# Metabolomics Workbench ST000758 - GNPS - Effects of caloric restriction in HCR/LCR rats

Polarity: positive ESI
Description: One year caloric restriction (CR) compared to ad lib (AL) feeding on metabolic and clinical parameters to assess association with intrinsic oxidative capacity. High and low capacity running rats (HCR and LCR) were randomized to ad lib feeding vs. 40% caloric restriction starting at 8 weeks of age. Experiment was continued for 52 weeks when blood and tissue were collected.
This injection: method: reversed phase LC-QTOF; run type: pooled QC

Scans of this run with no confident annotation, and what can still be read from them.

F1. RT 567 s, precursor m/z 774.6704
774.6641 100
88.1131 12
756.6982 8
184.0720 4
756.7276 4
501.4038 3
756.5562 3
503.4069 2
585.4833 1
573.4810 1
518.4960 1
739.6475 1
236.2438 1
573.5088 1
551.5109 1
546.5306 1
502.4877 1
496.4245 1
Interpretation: Small ions: 88.1131 C5H14N+. No formula scored well. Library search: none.

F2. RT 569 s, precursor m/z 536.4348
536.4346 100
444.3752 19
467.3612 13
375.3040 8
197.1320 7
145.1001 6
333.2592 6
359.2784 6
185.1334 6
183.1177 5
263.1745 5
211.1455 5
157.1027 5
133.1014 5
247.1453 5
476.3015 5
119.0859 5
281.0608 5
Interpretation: Small ions: 133.1014 C10H13+, 119.0859 C9H11+. No formula scored well. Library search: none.

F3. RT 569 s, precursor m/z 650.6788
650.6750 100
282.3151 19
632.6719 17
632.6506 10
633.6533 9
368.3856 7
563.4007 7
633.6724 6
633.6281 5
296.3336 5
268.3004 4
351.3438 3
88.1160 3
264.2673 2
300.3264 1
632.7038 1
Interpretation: Neutral losses: NH3 to 633.6533, H2O to 632.6719. Formula candidates: C43H88NO2+ (score 0.94, explains 59%). Under C43H88NO2+: assigned ions: 633.6533 C43H85O2+, 632.6719 C43H86NO+, 300.3264 C19H42NO+, 296.3336 C20H42N+, 282.3151 C19H40N+, 268.3004 C18H38N+, 264.2673 C18H34N+. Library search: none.

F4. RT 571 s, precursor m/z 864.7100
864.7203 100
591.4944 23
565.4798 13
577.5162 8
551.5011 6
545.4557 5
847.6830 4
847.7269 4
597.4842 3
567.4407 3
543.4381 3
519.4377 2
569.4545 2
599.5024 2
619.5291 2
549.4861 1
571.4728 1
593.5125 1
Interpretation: Composition C55H94NO6+; not identified further.

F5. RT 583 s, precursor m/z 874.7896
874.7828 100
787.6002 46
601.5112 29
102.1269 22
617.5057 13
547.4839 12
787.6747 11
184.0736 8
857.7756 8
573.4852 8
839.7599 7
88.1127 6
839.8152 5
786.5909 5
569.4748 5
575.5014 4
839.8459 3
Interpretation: Neutral losses: H2O + NH3 to 839.7599. Small ions: 102.1269 C6H16N+, 88.1127 C5H14N+. No formula scored well. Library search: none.

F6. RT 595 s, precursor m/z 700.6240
367.3355 100 C27H43+
700.6213 85 C45H82NO4+ (precursor)
385.3449 41 C27H45O+
403.3605 27 C27H47O2+
369.3493 9
301.2899 7 C22H37+
647.5661 6
241.1850 6
201.1655 5 C15H21+
227.1776 5
159.1177 5 C12H15+
199.1531 5
602.5208 5
273.2526 4
133.1072 4
299.2717 4
Interpretation: Best ion formula, uncertain: C45H82NO4+.
Chance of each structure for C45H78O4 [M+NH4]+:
  0.13 CCCCCCCCC1OC1CCCCCCCC(=O)OC1CCC2(C)C3CCC4(C)C(C(C)CCCC(C)C)CCC4C3CC3OC32C1
  0.11 CCCCCCC(O)CC=CCCCCCCCC(=O)OC1CC(O)CC2=CCC3C4CCC(C(C)CCCC(C)C)C4(C)CCC3C21C
  0.05 CCCCCC=CCC=CCCCCCCCC(=O)OC1CCC2(C)C3CCC4(C)C(C(C)CCCC(C)C)CCC4C3CC(O)C2(O)C1 (in silico)
  0.03 CCCCCC=CCC=CCCCCCCCC(=O)OC1CC2C3CCC(C(C)CCCC(C)C)C3(C)CCC2C2(C)CCC(O)CC12O (in silico)
  0.68 other

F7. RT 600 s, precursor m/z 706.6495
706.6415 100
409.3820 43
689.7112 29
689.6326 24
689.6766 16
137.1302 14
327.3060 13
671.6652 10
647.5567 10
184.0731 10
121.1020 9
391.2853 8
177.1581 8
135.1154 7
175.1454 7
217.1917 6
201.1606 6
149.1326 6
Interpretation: Small ions: 149.1326 C11H17+, 121.1020 C9H13+. No formula scored well. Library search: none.

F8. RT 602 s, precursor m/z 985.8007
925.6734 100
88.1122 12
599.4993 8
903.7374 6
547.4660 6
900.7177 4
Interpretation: Best ion formula, uncertain: C63H105N2O6+. Another ion of the same compound would help confirm this.
